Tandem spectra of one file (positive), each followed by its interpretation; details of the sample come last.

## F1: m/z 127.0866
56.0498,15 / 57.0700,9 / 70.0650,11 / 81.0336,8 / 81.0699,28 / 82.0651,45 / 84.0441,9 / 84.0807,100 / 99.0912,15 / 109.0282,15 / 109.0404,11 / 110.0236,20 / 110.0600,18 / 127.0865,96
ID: Likely formula C6H10N2O ([M+H]+, ion C6H11N2O+). RT = 1.3 min.
Peak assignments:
  56.0498 C3H6N+ loss of C3H5NO
  57.0700 C4H9+ loss of C2H2N2O
  70.0650 C4H8N+ loss of C2H3NO
  81.0336 C5H5O+ loss of CH6N2
  82.0651 C5H8N+ loss of CH3NO
  84.0441 C4H6NO+ loss of C2H5N
  84.0807 C5H10N+ loss of HNCO
  99.0912 C5H11N2+ loss of CO
  110.0600 C6H8NO+ loss of NH3
  127.0865 C6H11N2O+ (precursor)
Candidates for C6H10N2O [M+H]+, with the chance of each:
  C=CC1NC(=O)NC1C (in silico): 0.11
  5,6-dimethyl-3,4-dihydro-1H-pyrimidin-2-one, CC1=C(C)NC(=O)NC1: 0.07
  4-ethyl-5,6-dihydro-1H-pyrimidin-2-one, CCC1=NC(=O)NCC1: 0.05
  3,3a,4,5,6,6a-hexahydro-1H-cyclopenta[d]imidazol-2-one, O=C1NC2CCCC2N1: 0.05
  other: 0.72

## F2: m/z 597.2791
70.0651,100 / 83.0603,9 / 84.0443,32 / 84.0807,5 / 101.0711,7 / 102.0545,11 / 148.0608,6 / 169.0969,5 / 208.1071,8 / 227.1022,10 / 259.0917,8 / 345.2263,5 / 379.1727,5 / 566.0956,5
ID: Small ions: 169.0969 C8H13N2O2+, 102.0545 C4H8NO2+, 101.0711 C4H9N2O+, 84.0807 C5H10N+, 84.0443 C4H6NO+, 83.0603 C4H7N2+, 70.0651 C4H8N+. Commonly read as 84.0443 (glutamate or glutamine fragment), 70.0651 (proline immonium), though other structures fit. No formula scored well. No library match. RT = 3.3 min

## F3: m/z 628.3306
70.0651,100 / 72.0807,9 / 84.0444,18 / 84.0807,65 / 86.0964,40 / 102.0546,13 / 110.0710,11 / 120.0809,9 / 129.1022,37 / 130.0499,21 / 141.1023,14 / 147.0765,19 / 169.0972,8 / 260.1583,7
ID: Small ions: 169.0972 C8H13N2O2+, 147.0765 C5H11N2O3+, 141.1023 C7H13N2O+, 130.0499 C5H8NO3+, 129.1022 C6H13N2O+, 120.0809 C8H10N+, 110.0710 C5H8N3+, 102.0546 C4H8NO2+, 86.0964 C5H12N+, 84.0807 C5H10N+, 84.0444 C4H6NO+, 72.0807 C4H10N+, 70.0651 C4H8N+. Commonly read as 86.0964 (leucine or isoleucine immonium), 84.0807 (lysine or pipecolate immonium), 84.0444 (glutamate or glutamine fragment), though other structures fit. No formula scored well. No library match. RT = 3.6 min

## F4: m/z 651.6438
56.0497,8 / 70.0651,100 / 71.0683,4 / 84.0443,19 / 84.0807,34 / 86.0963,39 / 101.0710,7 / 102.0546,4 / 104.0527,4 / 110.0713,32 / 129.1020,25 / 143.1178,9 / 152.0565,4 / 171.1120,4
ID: Small ions: 143.1178 C7H15N2O+, 129.1020 C6H13N2O+, 110.0713 C5H8N3+, 101.0710 C4H9N2O+, 86.0963 C5H12N+, 84.0807 C5H10N+, 84.0443 C4H6NO+, 70.0651 C4H8N+, 56.0497 C3H6N+. Commonly read as 110.0713 (histidine immonium), 86.0963 (leucine or isoleucine immonium), 84.0807 (lysine or pipecolate immonium), though other structures fit. No formula scored well. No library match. RT = 3.6 min

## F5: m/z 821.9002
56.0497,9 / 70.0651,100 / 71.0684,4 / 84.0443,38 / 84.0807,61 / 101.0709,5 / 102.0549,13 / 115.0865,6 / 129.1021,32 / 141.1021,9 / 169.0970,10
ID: Small ions: 169.0970 C8H13N2O2+, 141.1021 C7H13N2O+, 129.1021 C6H13N2O+, 115.0865 C5H11N2O+, 102.0549 C4H8NO2+, 101.0709 C4H9N2O+, 84.0807 C5H10N+, 84.0443 C4H6NO+, 70.0651 C4H8N+, 56.0497 C3H6N+. Commonly read as 84.0807 (lysine or pipecolate immonium), 84.0443 (glutamate or glutamine fragment), 70.0651 (proline immonium), though other structures fit. No formula scored well. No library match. RT = 3.7 min

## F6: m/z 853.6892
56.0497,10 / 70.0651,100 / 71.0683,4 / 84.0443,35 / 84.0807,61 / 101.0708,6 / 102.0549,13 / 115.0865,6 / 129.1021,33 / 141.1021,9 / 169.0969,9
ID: Small ions: 169.0969 C8H13N2O2+, 141.1021 C7H13N2O+, 129.1021 C6H13N2O+, 115.0865 C5H11N2O+, 102.0549 C4H8NO2+, 101.0708 C4H9N2O+, 84.0807 C5H10N+, 84.0443 C4H6NO+, 70.0651 C4H8N+, 56.0497 C3H6N+. Commonly read as 84.0807 (lysine or pipecolate immonium), 84.0443 (glutamate or glutamine fragment), 70.0651 (proline immonium), though other structures fit. No formula scored well. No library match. RT = 3.7 min

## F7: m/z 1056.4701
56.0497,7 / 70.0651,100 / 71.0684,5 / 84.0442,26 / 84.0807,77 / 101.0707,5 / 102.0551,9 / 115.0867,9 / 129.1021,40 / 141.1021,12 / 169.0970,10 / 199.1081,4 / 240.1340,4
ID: Small ions: 169.0970 C8H13N2O2+, 141.1021 C7H13N2O+, 129.1021 C6H13N2O+, 115.0867 C5H11N2O+, 102.0551 C4H8NO2+, 84.0807 C5H10N+, 84.0442 C4H6NO+, 70.0651 C4H8N+, 56.0497 C3H6N+. Commonly read as 84.0807 (lysine or pipecolate immonium), 84.0442 (glutamate or glutamine fragment), 70.0651 (proline immonium), though other structures fit. No formula scored well. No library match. RT = 3.7 min

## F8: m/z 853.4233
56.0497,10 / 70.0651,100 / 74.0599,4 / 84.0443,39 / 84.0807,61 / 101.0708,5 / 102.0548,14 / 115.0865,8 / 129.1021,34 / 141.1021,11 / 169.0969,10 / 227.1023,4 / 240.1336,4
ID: Small ions: 169.0969 C8H13N2O2+, 141.1021 C7H13N2O+, 129.1021 C6H13N2O+, 115.0865 C5H11N2O+, 102.0548 C4H8NO2+, 101.0708 C4H9N2O+, 84.0807 C5H10N+, 84.0443 C4H6NO+, 70.0651 C4H8N+, 56.0497 C3H6N+. Commonly read as 84.0807 (lysine or pipecolate immonium), 84.0443 (glutamate or glutamine fragment), 70.0651 (proline immonium), though other structures fit. No formula scored well. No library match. RT = 3.7 min

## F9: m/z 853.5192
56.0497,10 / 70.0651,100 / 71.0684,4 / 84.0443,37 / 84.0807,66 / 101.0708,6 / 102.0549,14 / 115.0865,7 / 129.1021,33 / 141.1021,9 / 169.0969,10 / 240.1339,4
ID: Small ions: 169.0969 C8H13N2O2+, 141.1021 C7H13N2O+, 129.1021 C6H13N2O+, 115.0865 C5H11N2O+, 102.0549 C4H8NO2+, 101.0708 C4H9N2O+, 84.0807 C5H10N+, 84.0443 C4H6NO+, 70.0651 C4H8N+, 56.0497 C3H6N+. Commonly read as 84.0807 (lysine or pipecolate immonium), 84.0443 (glutamate or glutamine fragment), 70.0651 (proline immonium), though other structures fit. No formula scored well. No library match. RT = 3.7 min

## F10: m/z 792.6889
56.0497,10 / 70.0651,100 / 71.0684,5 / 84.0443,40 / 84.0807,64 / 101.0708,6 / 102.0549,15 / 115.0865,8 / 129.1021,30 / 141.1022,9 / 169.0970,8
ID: Small ions: 169.0970 C8H13N2O2+, 141.1022 C7H13N2O+, 129.1021 C6H13N2O+, 115.0865 C5H11N2O+, 102.0549 C4H8NO2+, 101.0708 C4H9N2O+, 84.0807 C5H10N+, 84.0443 C4H6NO+, 70.0651 C4H8N+, 56.0497 C3H6N+. Commonly read as 84.0807 (lysine or pipecolate immonium), 84.0443 (glutamate or glutamine fragment), 70.0651 (proline immonium), though other structures fit. No formula scored well. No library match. RT = 3.7 min

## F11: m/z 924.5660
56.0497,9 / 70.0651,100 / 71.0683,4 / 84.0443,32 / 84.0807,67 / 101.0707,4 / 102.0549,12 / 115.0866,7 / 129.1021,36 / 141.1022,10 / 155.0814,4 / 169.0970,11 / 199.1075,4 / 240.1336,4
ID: Small ions: 169.0970 C8H13N2O2+, 141.1022 C7H13N2O+, 129.1021 C6H13N2O+, 115.0866 C5H11N2O+, 102.0549 C4H8NO2+, 84.0807 C5H10N+, 84.0443 C4H6NO+, 70.0651 C4H8N+, 56.0497 C3H6N+. Commonly read as 84.0807 (lysine or pipecolate immonium), 84.0443 (glutamate or glutamine fragment), 70.0651 (proline immonium), though other structures fit. No formula scored well. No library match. RT = 3.7 min

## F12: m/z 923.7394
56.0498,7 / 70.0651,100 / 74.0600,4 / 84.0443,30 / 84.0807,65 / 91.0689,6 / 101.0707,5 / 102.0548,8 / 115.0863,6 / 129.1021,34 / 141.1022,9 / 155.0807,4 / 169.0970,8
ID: Small ions: 169.0970 C8H13N2O2+, 141.1022 C7H13N2O+, 129.1021 C6H13N2O+, 115.0863 C5H11N2O+, 102.0548 C4H8NO2+, 84.0807 C5H10N+, 84.0443 C4H6NO+, 70.0651 C4H8N+, 56.0498 C3H6N+. Commonly read as 84.0807 (lysine or pipecolate immonium), 84.0443 (glutamate or glutamine fragment), 70.0651 (proline immonium), though other structures fit. No formula scored well. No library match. RT = 3.7 min

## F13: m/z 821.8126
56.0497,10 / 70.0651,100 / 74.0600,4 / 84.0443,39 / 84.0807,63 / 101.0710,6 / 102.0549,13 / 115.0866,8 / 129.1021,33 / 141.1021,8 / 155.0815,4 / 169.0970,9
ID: Small ions: 169.0970 C8H13N2O2+, 141.1021 C7H13N2O+, 129.1021 C6H13N2O+, 115.0866 C5H11N2O+, 102.0549 C4H8NO2+, 101.0710 C4H9N2O+, 84.0807 C5H10N+, 84.0443 C4H6NO+, 70.0651 C4H8N+, 56.0497 C3H6N+. Commonly read as 84.0807 (lysine or pipecolate immonium), 84.0443 (glutamate or glutamine fragment), 70.0651 (proline immonium), though other structures fit. No formula scored well. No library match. RT = 3.8 min

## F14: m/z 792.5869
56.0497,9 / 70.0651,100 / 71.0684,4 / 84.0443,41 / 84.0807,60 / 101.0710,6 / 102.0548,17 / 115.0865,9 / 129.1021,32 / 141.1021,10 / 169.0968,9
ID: Small ions: 169.0968 C8H13N2O2+, 141.1021 C7H13N2O+, 129.1021 C6H13N2O+, 115.0865 C5H11N2O+, 102.0548 C4H8NO2+, 101.0710 C4H9N2O+, 84.0807 C5H10N+, 84.0443 C4H6NO+, 70.0651 C4H8N+, 56.0497 C3H6N+. Commonly read as 84.0807 (lysine or pipecolate immonium), 84.0443 (glutamate or glutamine fragment), 70.0651 (proline immonium), though other structures fit. No formula scored well. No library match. RT = 3.8 min

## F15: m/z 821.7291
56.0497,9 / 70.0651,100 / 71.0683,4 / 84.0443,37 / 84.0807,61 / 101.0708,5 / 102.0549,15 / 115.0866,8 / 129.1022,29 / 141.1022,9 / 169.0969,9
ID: Small ions: 169.0969 C8H13N2O2+, 141.1022 C7H13N2O+, 129.1022 C6H13N2O+, 115.0866 C5H11N2O+, 102.0549 C4H8NO2+, 101.0708 C4H9N2O+, 84.0807 C5H10N+, 84.0443 C4H6NO+, 70.0651 C4H8N+, 56.0497 C3H6N+. Commonly read as 84.0807 (lysine or pipecolate immonium), 84.0443 (glutamate or glutamine fragment), 70.0651 (proline immonium), though other structures fit. No formula scored well. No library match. RT = 3.8 min

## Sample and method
Organism or sample type: Mus musculus
MS platform: Q Exactive
Study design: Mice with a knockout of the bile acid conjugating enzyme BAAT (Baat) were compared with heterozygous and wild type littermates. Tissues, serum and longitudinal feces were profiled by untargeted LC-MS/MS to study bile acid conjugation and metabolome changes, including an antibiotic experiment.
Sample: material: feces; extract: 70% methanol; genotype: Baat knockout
Title: BAAT knockout mouse metabolome
Tags: Mouse, bile acid, BAAT
Repository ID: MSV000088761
